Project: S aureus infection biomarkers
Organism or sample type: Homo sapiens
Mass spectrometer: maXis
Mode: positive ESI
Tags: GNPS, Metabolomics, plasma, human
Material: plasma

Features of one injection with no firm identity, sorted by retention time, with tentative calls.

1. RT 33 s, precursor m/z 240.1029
very strong (> 60 %): m/z 240.1001 [C15H14NO2+ (precursor)]
medium (5–25 %): m/z 157.0612 194.0967 [C14H12N+ (CH2O2 lost)] 196.1103 [C14H14N+ (CO2 lost)] 212.1064 [C14H14NO+ (CO lost)]
weak (≤ 5 %): m/z 104.9976 136.0768 141.0731 168.0783 212.0668 230.0828
Call: Tentative composition C15H14NO2+. The call may need more than this one scan.

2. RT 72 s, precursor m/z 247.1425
very strong (> 60 %): m/z 146.0600
strong (25–60 %): m/z 118.0646
medium (5–25 %): m/z 103.0592 115.0549 117.0567 117.0711 119.0672 142.0685 143.0703 144.0780 145.0868 147.0619 170.0596 188.0679
weak (≤ 5 %): m/z 121.0861 146.0289 160.0729 167.0031 171.0625 189.0735
Call: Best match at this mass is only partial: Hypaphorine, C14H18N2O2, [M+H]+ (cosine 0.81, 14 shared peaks). Tentative formulas, best first: C14H19N2O2+, score 0.18. Losses from the precursor: C3H9N to 188.0679. Fragments with one fitting formula: 118.0646 C8H8N+.

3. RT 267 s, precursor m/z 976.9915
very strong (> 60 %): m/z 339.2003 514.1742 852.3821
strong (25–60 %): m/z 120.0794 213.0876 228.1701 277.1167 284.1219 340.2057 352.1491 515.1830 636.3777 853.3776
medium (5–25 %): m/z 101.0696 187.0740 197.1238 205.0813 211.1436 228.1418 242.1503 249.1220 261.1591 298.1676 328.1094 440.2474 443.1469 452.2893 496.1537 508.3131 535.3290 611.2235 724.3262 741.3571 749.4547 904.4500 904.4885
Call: Fragments with one fitting formula: 120.0794 C8H10N+, 101.0696 C4H9N2O+.

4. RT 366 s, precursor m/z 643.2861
very strong (> 60 %): m/z 283.0186 463.2256 643.2850 [C29H49NaO12P+ (precursor)]
strong (25–60 %): m/z 265.0077 [C6H11NaO8P+] 361.2747 481.2375
medium (5–25 %): m/z 107.0839 120.0899 173.1299 176.9939 195.0082 203.0521 [C6H12NaO6+] 205.1443 262.0763 301.0246 337.2731 [C21H37O3+] 357.0561 401.2716 402.2694 464.2279 482.2408 625.2659 626.2800
weak (≤ 5 %): m/z 84.0694 119.0904 129.0686 [C10H9+] 133.0895 135.0789 [C9H11O+] 155.0104 173.0948 [C12H13O+] 187.1413 203.1764 286.9946 461.1908 464.1952 602.0049
Call: Tentatively the lipid LPI 20:4 (C29H49O12P, [M+Na]+).

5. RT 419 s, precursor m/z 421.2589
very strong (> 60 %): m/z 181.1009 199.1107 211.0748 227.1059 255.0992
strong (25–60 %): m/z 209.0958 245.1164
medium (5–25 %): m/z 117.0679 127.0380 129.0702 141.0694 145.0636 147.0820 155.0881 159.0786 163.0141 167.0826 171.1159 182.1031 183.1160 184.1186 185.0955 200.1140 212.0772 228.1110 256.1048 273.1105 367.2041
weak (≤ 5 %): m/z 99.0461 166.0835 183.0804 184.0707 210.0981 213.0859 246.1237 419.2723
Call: Fragments with one fitting formula: 171.1159 C13H15+, 141.0694 C11H9+, 129.0702 C10H9+.

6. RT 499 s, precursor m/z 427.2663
very strong (> 60 %): m/z 167.0705 [C9H11O3+] 195.0662
strong (25–60 %): m/z 121.0640 [C8H9O+] 149.0580 151.0743 [C9H11O2+] 223.0612
medium (5–25 %): m/z 97.0632 123.0784 125.0258 139.0723 141.0546 [C7H9O3+] 147.0412 165.0514 168.0741 169.0488 [C8H9O4+] 169.0873 177.0542 [C10H9O3+] 179.0697 [C10H11O3+] 184.0737 193.0495 [C10H9O4+] 195.0373 197.0821 213.0746 [C10H13O5+] 221.0446 [C11H9O5+] 223.1356 224.0685 241.0708 [C11H13O6+ (C12H26O lost)] 251.1218
weak (≤ 5 %): m/z 107.0483 151.0412 179.0311 196.0667 216.9753 239.0508 279.1247 425.3063
Call: Tentative composition C23H39O7+.
